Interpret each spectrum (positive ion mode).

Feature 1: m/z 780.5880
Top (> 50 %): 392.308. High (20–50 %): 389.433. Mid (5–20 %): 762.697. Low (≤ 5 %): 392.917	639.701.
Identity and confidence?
Best ion formula, uncertain: C45H83NO7P+. A better scan would help confirm this. (p = 0.79). It comes off at 22.8 min.

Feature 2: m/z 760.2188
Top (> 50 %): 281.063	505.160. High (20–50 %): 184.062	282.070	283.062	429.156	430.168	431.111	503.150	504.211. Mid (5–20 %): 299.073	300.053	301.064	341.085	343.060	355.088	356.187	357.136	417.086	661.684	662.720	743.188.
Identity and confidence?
Reads as siloxane background ion. A better scan would help confirm this. (p = 0.93). It comes off at 22.8 min.

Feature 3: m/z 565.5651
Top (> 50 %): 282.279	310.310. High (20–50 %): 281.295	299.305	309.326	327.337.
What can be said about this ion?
[M+H]+ of C36H72N2O2; probably N-[2-(hexadecanoylamino)ethyl]octadecanamide, CCCCCCCCCCCCCCCCCC(=O)NCCNC(=O)CCCCCCCCCCCCCCC or a near isomer. Class: Fatty Acyls. (p = 0.73). It comes off at 22.9 min.
Candidates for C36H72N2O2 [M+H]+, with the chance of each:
- N-[2-(hexadecanoylamino)ethyl]octadecanamide, CCCCCCCCCCCCCCCCCC(=O)NCCNC(=O)CCCCCCCCCCCCCCC, p=0.73
- other, p=0.27
Peak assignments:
- 327.337 C20H43N2O+
- 310.310 C20H40NO+
- 309.326 C20H41N2+
- 299.305 C18H39N2O+
- 282.279 C18H36NO+
- 281.295 C18H37N2+

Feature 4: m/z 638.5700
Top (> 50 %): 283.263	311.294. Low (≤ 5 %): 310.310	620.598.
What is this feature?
Best ion formula, uncertain: C39H76NO5+. It comes off at 23.6 min.
Peak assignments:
- 311.294 C20H39O2+
- 310.310 C20H40NO+
- 283.263 C18H35O2+

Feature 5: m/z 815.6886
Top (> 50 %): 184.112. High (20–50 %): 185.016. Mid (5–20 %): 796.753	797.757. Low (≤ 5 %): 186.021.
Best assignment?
A weak lead: SM 42:2;O2, C47H93N2O6P, [M+H]+. What was isolated is the M+2 isotope of that ion. (p = 0.59). It comes off at 23.2 min.

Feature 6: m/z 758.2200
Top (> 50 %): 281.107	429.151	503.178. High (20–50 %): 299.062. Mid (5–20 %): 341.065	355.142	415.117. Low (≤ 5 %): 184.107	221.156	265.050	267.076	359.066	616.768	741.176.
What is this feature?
Reads as siloxane background ion. A better scan would help confirm this. (p = 0.93). It comes off at 22.8 min.

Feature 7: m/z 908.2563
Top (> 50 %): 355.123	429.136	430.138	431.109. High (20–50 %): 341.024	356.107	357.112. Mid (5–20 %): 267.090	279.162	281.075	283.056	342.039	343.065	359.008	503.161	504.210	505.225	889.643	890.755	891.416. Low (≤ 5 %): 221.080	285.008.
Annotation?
Reads as siloxane background ion. A better scan would help confirm this. (p = 0.93). It comes off at 24.2 min.

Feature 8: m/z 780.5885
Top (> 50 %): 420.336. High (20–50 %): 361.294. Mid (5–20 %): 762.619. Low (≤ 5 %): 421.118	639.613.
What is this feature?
Best ion formula, uncertain: C45H83NO7P+. (p = 0.80). It comes off at 23.1 min.

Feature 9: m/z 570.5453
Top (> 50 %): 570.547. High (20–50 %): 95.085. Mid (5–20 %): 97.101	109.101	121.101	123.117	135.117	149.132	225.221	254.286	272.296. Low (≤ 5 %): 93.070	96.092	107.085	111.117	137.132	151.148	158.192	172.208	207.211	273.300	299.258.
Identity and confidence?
Best ion formula, uncertain: C35H72NO4+. A better scan would help confirm this. (p = 0.76). It comes off at 22.7 min.
Peak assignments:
- 570.547 C35H72NO4+ (precursor)
- 299.258 C18H35O3+
- 225.221 C15H29O+
- 207.211 C15H27+
- 151.148 C11H19+
- 149.132 C11H17+
- 137.132 C10H17+
- 135.117 C10H15+
- 123.117 C9H15+
- 121.101 C9H13+
- 111.117 C8H15+
- 109.101 C8H13+
- 107.085 C8H11+
- 97.101 C7H13+
- 95.085 C7H11+
- 93.070 C7H9+

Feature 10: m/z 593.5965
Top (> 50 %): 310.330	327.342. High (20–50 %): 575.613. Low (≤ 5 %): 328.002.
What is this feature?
Best ion formula, uncertain: C38H77N2O2+. Much of the strong signal is not assigned to this ion. It comes off at 24.0 min.

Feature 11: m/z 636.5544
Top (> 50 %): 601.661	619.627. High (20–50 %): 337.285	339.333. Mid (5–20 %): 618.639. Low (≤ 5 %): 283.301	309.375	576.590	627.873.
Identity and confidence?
Reads as inorganic or metal-containing ion. (p = 0.80). It comes off at 22.7 min.

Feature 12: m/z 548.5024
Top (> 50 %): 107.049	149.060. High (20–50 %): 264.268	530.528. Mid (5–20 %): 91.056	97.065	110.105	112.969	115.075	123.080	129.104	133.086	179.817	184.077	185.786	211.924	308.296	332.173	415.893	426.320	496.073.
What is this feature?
The ion is C35H66NO3+. A better scan would help confirm this. (p = 0.97). It comes off at 23.5 min.
Peak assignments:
- 264.268 C18H34N+
- 149.060 C9H9O2+
- 123.080 C8H11O+
- 115.075 C6H11O2+
- 107.049 C7H7O+
- 97.065 C6H9O+

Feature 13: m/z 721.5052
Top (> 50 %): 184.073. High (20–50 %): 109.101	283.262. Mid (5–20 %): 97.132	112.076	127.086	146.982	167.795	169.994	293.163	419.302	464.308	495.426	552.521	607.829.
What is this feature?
Low-mass fragments fit 112.076 C6H10NO+, 109.101 C8H13+. It comes off at 23.0 min.

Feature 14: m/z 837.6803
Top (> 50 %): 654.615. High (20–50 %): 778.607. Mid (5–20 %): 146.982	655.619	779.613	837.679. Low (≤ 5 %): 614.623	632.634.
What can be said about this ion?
Likely the lipid SM 42:1;O2 (C47H95N2O6P, [M+Na]+). (p = 0.82). It comes off at 24.1 min.
Peak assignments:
- 837.679 C47H95N2NaO6P+ (precursor)
- 778.607 C44H86NNaO6P+ loss of C3H9N
- 146.982 C2H5NaO4P+

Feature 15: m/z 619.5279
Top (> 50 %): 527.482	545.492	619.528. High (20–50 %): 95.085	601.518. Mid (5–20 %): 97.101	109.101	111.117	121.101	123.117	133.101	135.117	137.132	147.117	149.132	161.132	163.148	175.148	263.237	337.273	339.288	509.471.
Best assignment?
Likely formula C39H70O5 ([M+H]+, ion C39H71O5+). (p = 0.85). It comes off at 22.6 min.
Peak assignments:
- 619.528 C39H71O5+ (precursor)
- 601.518 C39H69O4+ loss of H2O
- 545.492 C36H65O3+ loss of C3H6O2
- 527.482 C36H63O2+ loss of C3H8O3
- 509.471 C36H61O+
- 339.288 C21H39O3+
- 337.273 C21H37O3+
- 263.237 C18H31O+
- 175.148 C13H19+
- 163.148 C12H19+
- 161.132 C12H17+
- 149.132 C11H17+
- 147.117 C11H15+
- 137.132 C10H17+
- 135.117 C10H15+
- 133.101 C10H13+
- 123.117 C9H15+
- 121.101 C9H13+
- 111.117 C8H15+
- 109.101 C8H13+
- 97.101 C7H13+
- 95.085 C7H11+

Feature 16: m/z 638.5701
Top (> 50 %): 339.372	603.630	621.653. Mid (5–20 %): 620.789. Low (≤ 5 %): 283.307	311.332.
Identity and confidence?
Best ion formula, uncertain: C39H76NO5+. A better scan would help confirm this. Much of the strong signal is not assigned to this ion. It comes off at 23.4 min.

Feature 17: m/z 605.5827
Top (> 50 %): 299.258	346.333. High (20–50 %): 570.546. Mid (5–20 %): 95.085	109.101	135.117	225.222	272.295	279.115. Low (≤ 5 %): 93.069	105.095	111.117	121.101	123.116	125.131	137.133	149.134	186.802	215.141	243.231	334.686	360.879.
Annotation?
Precursor loses H2O + NH3 to 570.546. Low-mass fragments fit 109.101 C8H13+, 95.085 C7H11+. It comes off at 22.7 min.

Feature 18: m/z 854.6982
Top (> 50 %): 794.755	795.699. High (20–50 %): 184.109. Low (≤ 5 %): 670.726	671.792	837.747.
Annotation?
Best ion formula, uncertain: C50H97NO7P+. (p = 0.62). It comes off at 24.2 min.
Peak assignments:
- 795.699 C49H96O5P+ loss of CHNO2
- 184.109 C6H19NO3P+

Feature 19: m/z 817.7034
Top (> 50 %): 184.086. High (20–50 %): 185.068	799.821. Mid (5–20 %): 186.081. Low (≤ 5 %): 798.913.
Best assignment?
Best ion formula, uncertain: C47H96N2O6P+. What was isolated is the M+2 isotope of that ion. (p = 0.57). It comes off at 24.3 min.

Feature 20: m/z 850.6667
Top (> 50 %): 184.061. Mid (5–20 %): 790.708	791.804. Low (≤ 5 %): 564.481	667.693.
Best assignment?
A weak lead: PC 42:3, C50H94NO8P, [M+H-H2O]+. A better scan would help confirm this. (p = 0.69). It comes off at 23.1 min.
Peak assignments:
- 184.061 C8H10NO4+

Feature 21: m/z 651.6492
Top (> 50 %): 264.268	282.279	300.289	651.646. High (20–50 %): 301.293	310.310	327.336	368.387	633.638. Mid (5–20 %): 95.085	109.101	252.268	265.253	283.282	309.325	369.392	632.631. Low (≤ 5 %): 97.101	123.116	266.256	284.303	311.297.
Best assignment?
Reads as inorganic or metal-containing ion. A better scan would help confirm this. (p = 0.78). It comes off at 24.0 min.

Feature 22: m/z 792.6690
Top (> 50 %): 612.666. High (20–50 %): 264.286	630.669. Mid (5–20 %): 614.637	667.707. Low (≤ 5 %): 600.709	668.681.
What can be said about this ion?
The ion is C48H90NO7+. A better scan would help confirm this. It comes off at 23.5 min.

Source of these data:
MS platform: LTQ Velos ETD
Study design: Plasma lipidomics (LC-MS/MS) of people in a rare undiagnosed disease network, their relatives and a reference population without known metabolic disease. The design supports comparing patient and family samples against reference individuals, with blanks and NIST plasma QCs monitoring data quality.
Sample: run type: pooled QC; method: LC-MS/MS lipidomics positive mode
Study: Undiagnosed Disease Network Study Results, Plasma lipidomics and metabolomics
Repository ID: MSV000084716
